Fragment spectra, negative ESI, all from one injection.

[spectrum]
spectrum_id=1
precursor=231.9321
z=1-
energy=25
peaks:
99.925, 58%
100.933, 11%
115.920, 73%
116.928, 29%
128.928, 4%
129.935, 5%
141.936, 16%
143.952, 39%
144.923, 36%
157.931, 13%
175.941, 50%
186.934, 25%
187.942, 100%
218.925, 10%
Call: Reads as inorganic or metal-containing ion. Confidence 0.80. Eluted at 725 s.

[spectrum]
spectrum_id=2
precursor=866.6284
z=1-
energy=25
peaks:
124.002, 5%
229.259, 6%
303.233, 8% C20H31O2-
305.249, 16%
331.265, 100% C22H35O2-
350.081, 6% C16H17NO6P-
357.779, 5%
608.058, 6%
806.613, 46%
Call: C49H89NO9P-; most likely C48H88NO7P as [M+HCOO]-. No structure assigned. A better scan would help confirm this. Confidence 0.85. Eluted at 720 s.

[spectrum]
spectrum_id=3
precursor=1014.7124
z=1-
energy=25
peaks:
89.024, 78%
101.024, 63% C4H5O3-
110.997, 20% C4HNO3-•
113.024, 44% C5H5O3-
119.034, 26%
146.961, 27%
174.956, 78%
179.058, 26% C6H11O6-
187.959, 18%
968.710, 100% C54H98NO13- (loss of CH2O2)
Call: Best ion formula, uncertain: C55H100NO15-. A better scan would help confirm this. Confidence 0.74. Eluted at 715 s.

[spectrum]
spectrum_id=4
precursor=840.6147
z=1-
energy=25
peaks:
80.985, 6%
267.251, 7%
281.250, 16% C18H33O2-
305.250, 100% C20H33O2-
307.265, 13% C20H35O2-
333.280, 9% C22H37O2-
452.884, 6%
492.342, 8%
614.513, 6%
646.954, 6%
780.594, 44% C45H83NO7P- (loss of C2H4O2)
Call: A weak lead: PC O-38:4, C46H86NO7P, [M+HCOO]-. Confidence 0.50. Eluted at 711 s.

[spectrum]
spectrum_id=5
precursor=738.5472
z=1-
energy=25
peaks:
140.012, 2%
291.234, 100% C19H31O2-
301.903, 3%
303.235, 3%
305.250, 53% C20H33O2-
432.287, 2%
446.303, 2%
450.301, 7% C22H45NO6P-
464.316, 9% C23H47NO6P-
738.547, 20% precursor
Call: C42H77NO7P-; most likely C42H78NO7P as [M-H]-. No structure assigned. Likely class: Glycerophospholipids. Confidence 0.96. Eluted at 712 s.

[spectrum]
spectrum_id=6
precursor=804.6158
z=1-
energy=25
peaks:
168.043, 3%
253.218, 3%
255.234, 30% C16H31O2-
267.234, 18% C17H31O2-
269.250, 2%
281.250, 100% C18H33O2-
295.265, 7% C19H35O2-
480.319, 3%
744.583, 43%
Call: C44H87NO9P-; most likely C43H86NO7P as [M+HCOO]-. No structure assigned. Likely class: Glycerophospholipids. A better scan would help confirm this. Confidence 0.85. Eluted at 718 s.

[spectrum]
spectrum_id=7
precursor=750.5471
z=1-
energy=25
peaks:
251.141, 5%
255.233, 6% C16H31O2-
259.242, 9%
303.234, 100% C20H31O2-
305.249, 8% C20H33O2-
331.268, 12%
464.318, 14%
750.547, 24% precursor
Call: C43H77NO7P-; most likely C43H78NO7P as [M-H]-. No structure assigned. Confidence 0.83. Eluted at 719 s.

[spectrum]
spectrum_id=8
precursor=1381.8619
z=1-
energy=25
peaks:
85.029, 15%
87.008, 10%
89.024, 35%
95.013, 11% C5H3O2-
100.040, 21%
101.024, 52% C4H5O3-
113.024, 100%
119.034, 27% C4H7O4-
125.023, 9%
143.035, 23% C6H7O4-
161.045, 66% C6H9O5-
179.056, 42% C6H11O6-
220.083, 15% C8H14NO6-
221.067, 16% C8H13O7-
301.951, 12%
646.618, 18%
808.674, 11%
1335.860, 83% C68H123N2O23- (loss of CH2O2)
Call: Ion formula C69H125N2O25-; adduct and structure open. Confidence 0.95. Eluted at 728 s.

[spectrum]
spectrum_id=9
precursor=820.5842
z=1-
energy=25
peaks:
140.011, 5%
196.038, 3%
255.234, 4% C16H31O2-
259.244, 7% C19H31-
269.249, 11% C17H33O2-
283.265, 6% C18H35O2-
297.281, 2%
303.234, 100% C20H31O2-
305.249, 5% C20H33O2-
329.251, 2%
333.282, 3%
337.313, 44% C22H41O2-
357.281, 3%
534.360, 7% C27H53NO7P-
752.565, 2%
760.591, 7% C42H83NO8P- (loss of C3HNa)
820.591, 16% precursor
Call: Best ion formula, uncertain: C45H84NNaO8P-. Another ion of the same compound would help confirm this. Confidence 0.53. Eluted at 722 s.

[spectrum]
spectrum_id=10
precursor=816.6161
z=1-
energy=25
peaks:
78.958, 17%
152.996, 48% C3H6O5P-
253.218, 11% C16H29O2-
267.233, 7% C17H31O2-
279.234, 69% C18H31O2-
281.250, 100% C18H33O2-
283.265, 32% C18H35O2-
307.265, 21% C20H35O2-
309.282, 18%
311.297, 40% C20H39O2-
339.328, 19% C22H43O2-
357.282, 15%
419.257, 20% C21H40O6P-
447.291, 23%
465.303, 10%
475.320, 17% C25H48O6P-
729.546, 59% C41H78O8P- (loss of C4H9NO)
756.593, 63% C43H83NO7P- (loss of C2H4O2)
Call: Best ion formula, uncertain: C45H87NO9P-. Confidence 0.58. The spectrum may be mixed. Eluted at 715 s.

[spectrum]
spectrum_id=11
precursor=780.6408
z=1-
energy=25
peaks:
89.024, 42%
101.024, 34%
113.024, 16% C5H5O3-
119.034, 23% C4H7O4-
131.034, 4%
143.035, 5% C6H7O4-
149.045, 4%
161.045, 5% C6H9O5-
166.084, 4%
179.056, 9% C6H11O6-
305.250, 100% C20H33O2-
333.281, 5% C22H37O2-
359.298, 6% C24H39O2-
360.301, 8%
362.344, 4% C24H44NO-
492.347, 12% C29H48O6-•
600.571, 4%
618.585, 59% C40H76NO3- (loss of C6H10O5)
Call: C46H86NO8-; most likely C46H87NO8 as [M-H]-. No structure assigned. A better scan would help confirm this. Confidence 0.84. Eluted at 722 s.

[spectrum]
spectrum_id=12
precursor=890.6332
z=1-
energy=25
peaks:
283.244, 41% C21H31-
295.961, 7%
301.949, 10%
327.234, 100% C22H31O2-
367.821, 7%
520.380, 25%
580.239, 9%
581.239, 11%
830.612, 63% C49H85NO7P- (loss of C2H4O2)
Call: A weak lead: PC O-42:7, C50H88NO7P, [M+HCOO]-. Confidence 0.65. Eluted at 721 s.

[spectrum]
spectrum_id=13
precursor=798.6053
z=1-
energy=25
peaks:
168.043, 7% C4H11NO4P-
224.069, 5%
253.218, 6% C16H29O2-
255.234, 37% C16H31O2-
281.249, 100% C18H33O2-
283.265, 13% C18H35O2-
307.265, 39% C20H35O2-
309.281, 40% C20H37O2-
335.297, 59% C22H39O2-
337.314, 3%
480.313, 2%
534.361, 3%
798.606, 34% precursor
Call: C45H85NO8P-; most likely C45H86NO8P as [M-H]-. No structure assigned. Likely class: Glycerophospholipids. Confidence 0.89. Eluted at 713 s.
Chance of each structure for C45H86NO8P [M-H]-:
- CCCCCC=CCC=CCCCCCCCCCC(=O)OC(COC(=O)CCCCCCCCCCCCCCCCC)COP(=O)(O)OCCN(C)C 0.18
- CCCCCC=CCC=CCCCCCCCCCC(=O)OCC(COP(=O)(O)OCCN(C)C)OC(=O)CCCCCCCCCCCCCCCCC 0.11
- something else 0.71

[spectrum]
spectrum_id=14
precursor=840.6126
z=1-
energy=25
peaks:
103.956, 4%
281.249, 14% C18H33O2-
282.252, 9%
301.952, 13%
305.250, 100% C20H33O2-
309.283, 6%
492.347, 8% C25H51NO6P-
500.862, 5%
772.576, 11%
780.589, 29%
794.216, 5%
Call: C47H87NO9P-; most likely C46H86NO7P as [M+HCOO]-. No structure assigned. Likely class: Glycerophospholipids. A better scan would help confirm this. Confidence 0.78. Eluted at 726 s.

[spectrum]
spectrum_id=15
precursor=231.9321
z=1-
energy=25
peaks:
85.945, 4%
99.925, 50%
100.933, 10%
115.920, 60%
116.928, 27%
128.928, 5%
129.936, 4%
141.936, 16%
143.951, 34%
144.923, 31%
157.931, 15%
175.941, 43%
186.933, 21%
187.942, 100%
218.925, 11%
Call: Reads as inorganic or metal-containing ion. Confidence 0.80. Eluted at 718 s.

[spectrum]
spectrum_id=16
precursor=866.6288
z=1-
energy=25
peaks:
85.921, 2%
152.995, 3%
176.995, 3%
255.234, 11% C16H31O2-
281.246, 3%
305.250, 4%
329.250, 9% C22H33O2-
331.266, 100% C22H35O2-
359.296, 4%
492.348, 9% C25H51NO6P-
494.367, 3%
554.999, 3%
683.151, 3%
806.614, 41%
Call: A weak lead: PC O-40:5, C48H88NO7P, [M+HCOO]-. Confidence 0.53. Eluted at 713 s.

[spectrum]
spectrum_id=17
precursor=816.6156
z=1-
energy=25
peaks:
78.958, 3%
168.043, 4%
255.234, 3%
281.250, 78% C18H33O2-
309.281, 100% C20H37O2-
446.306, 3%
464.318, 7%
492.348, 6% C25H51NO6P-
756.594, 57% C43H83NO7P- (loss of C2H4O2)
Call: Best ion formula, uncertain: C45H87NO9P-. Confidence 0.58. Eluted at 729 s.

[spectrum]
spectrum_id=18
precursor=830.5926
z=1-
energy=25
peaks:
78.958, 2%
168.043, 9%
272.261, 2%
279.234, 5% C18H31O2-
281.250, 65% C18H33O2-
282.253, 3%
293.249, 5% C19H33O2-
295.267, 4%
301.900, 2%
307.266, 8% C20H35O2-
321.281, 100% C21H37O2-
327.235, 5%
335.298, 4%
448.322, 3%
466.333, 8%
770.616, 74%
823.210, 2%
Call: C45H85NO10P-; most likely C44H84NO8P as [M+HCOO]-. No structure assigned. Confidence 0.74. The spectrum may be mixed. Eluted at 722 s.

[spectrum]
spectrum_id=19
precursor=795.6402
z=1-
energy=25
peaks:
78.958, 17%
168.043, 43% C4H11NO4P-
279.234, 2% C18H31O2-
280.239, 1%
281.250, 2%
282.251, 1%
304.238, 1%
306.252, 1%
308.269, 2%
321.280, 1%
331.264, 1%
332.270, 1%
727.553, 2%
795.642, 100% precursor
Call: Probably SM 41:3;O2, C46H89N2O6P, as [M-H]-. Confidence 0.85. Eluted at 717 s.

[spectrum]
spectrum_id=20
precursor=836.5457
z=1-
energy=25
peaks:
122.895, 5%
140.012, 5%
168.167, 4%
255.233, 5% C16H31O2-
281.248, 8%
282.254, 7%
283.265, 43% C18H35O2-
305.250, 100% C20H33O2-
367.656, 5%
480.314, 8%
667.354, 5%
768.559, 36% C43H79NO8P- (loss of CHNaO2)
776.588, 6%
Call: Probably PE 38:3, C43H80NO8P, as [M-H+HCOONa]-. Another ion of the same compound would help confirm this. Confidence 0.78. Eluted at 714 s.

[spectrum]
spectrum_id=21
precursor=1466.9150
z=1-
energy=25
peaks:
87.008, 47% C3H3O3-
113.024, 16%
290.090, 100% C11H16NO8-
484.446, 16%
597.789, 16%
675.381, 18%
719.162, 18%
750.726, 21%
899.078, 19%
Call: Tentatively GM2 d20:1/22:0, CCCCCCCCCCCCCCCC=CC(O)C(COC1OC(CO)C(OC2OC(CO)C(OC3OC(CO)C(O)C(O)C3NC(C)=O)C(OC3(C(=O)O)CC(O)C(NC(C)=O)C(C(O)C(O)CO)O3)C2O)C(O)C1O)NC(=O)CCCCCCCCCCCCCCCCCCCCC or a related isomer (C73H133N3O26, [M-H]-). Likely class: Sphingolipids. A better scan would help confirm this. Confidence 0.51. Eluted at 718 s.
Chance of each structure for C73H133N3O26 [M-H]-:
- GM2 d18:1/24:0, CCCCCCCCCCCCCC=CC(O)C(COC1OC(CO)C(OC2OC(CO)C(OC3OC(CO)C(O)C(O)C3NC(C)=O)C(OC3(C(=O)O)CC(O)C(NC(C)=O)C(C(O)C(O)CO)O3)C2O)C(O)C1O)NC(=O)CCCCCCCCCCCCCCCCCCCCCCC 0.30
- GM2 d20:1/22:0, CCCCCCCCCCCCCCCC=CC(O)C(COC1OC(CO)C(OC2OC(CO)C(OC3OC(CO)C(O)C(O)C3NC(C)=O)C(OC3(C(=O)O)CC(O)C(NC(C)=O)C(C(O)C(O)CO)O3)C2O)C(O)C1O)NC(=O)CCCCCCCCCCCCCCCCCCCCC 0.12
- something else 0.58

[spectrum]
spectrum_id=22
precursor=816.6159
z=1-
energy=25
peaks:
78.958, 6% O3P-
152.995, 11% C3H6O5P-
267.235, 4%
279.234, 10% C18H31O2-
281.249, 100% C18H33O2-
283.265, 7% C18H35O2-
295.265, 5% C19H35O2-
307.266, 6% C20H35O2-
309.281, 26% C20H37O2-
311.298, 10%
339.328, 7% C22H43O2-
419.256, 4%
447.290, 7% C23H44O6P-
464.315, 5% C23H47NO6P-
475.322, 7%
492.349, 8% C25H51NO6P-
729.546, 17% C41H78O8P- (loss of C4H9NO)
756.594, 54% C43H83NO7P- (loss of C2H4O2)
Call: A weak lead: PC O-36:2, C44H86NO7P, [M+HCOO]-. Confidence 0.51. Eluted at 722 s.

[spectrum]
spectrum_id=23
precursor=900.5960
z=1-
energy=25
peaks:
112.985, 100%
238.927, 6%
281.252, 13%
301.904, 6%
415.056, 5%
562.241, 5% C23H40F3NO9P-
564.717, 5%
590.279, 7%
725.901, 6%
846.667, 6%
Call: A weak lead: PC 36:1, C44H86NO8P, [M+CF3COO]-. Another ion of the same compound would help confirm this. Confidence 0.63. Eluted at 718 s.

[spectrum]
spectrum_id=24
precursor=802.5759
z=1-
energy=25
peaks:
140.012, 4%
253.217, 10% C16H29O2-
255.233, 5% C16H31O2-
257.227, 3%
267.233, 6% C17H31O2-
279.234, 6% C18H31O2-
281.250, 55% C18H33O2-
283.266, 10% C18H35O2-
295.266, 5% C19H35O2-
309.283, 3%
311.276, 16% C23H35-
329.249, 14% C22H33O2-
355.266, 100% C24H35O2-
446.307, 7% C23H45NO5P-
464.316, 18% C23H47NO6P-
742.566, 16%
744.558, 5%
802.582, 30% precursor
Call: C47H81NO7P-; most likely C47H82NO7P as [M-H]-. No structure assigned. Likely class: Glycerophospholipids. A better scan would help confirm this. Confidence 0.86. Eluted at 717 s.

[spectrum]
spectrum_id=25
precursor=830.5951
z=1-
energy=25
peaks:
78.958, 7%
168.043, 21% C4H11NO4P-
224.069, 2%
229.197, 2%
267.234, 3%
279.233, 5%
281.250, 81% C18H33O2-
283.243, 13%
295.265, 10% C19H35O2-
307.266, 2%
321.283, 3%
327.234, 29% C22H31O2-
502.368, 3%
520.380, 9% C27H55NO6P-
769.625, 4%
770.626, 100%
Call: Best ion formula, uncertain: C45H85NO10P-. A better scan would help confirm this. Confidence 0.73. The spectrum may be mixed. Eluted at 715 s.

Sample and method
Source: Homo sapiens
Mass spectrometer: ABI Sciex 6600 TripleTOF
Material: Cultured cells
Genotype: wild type
Strain: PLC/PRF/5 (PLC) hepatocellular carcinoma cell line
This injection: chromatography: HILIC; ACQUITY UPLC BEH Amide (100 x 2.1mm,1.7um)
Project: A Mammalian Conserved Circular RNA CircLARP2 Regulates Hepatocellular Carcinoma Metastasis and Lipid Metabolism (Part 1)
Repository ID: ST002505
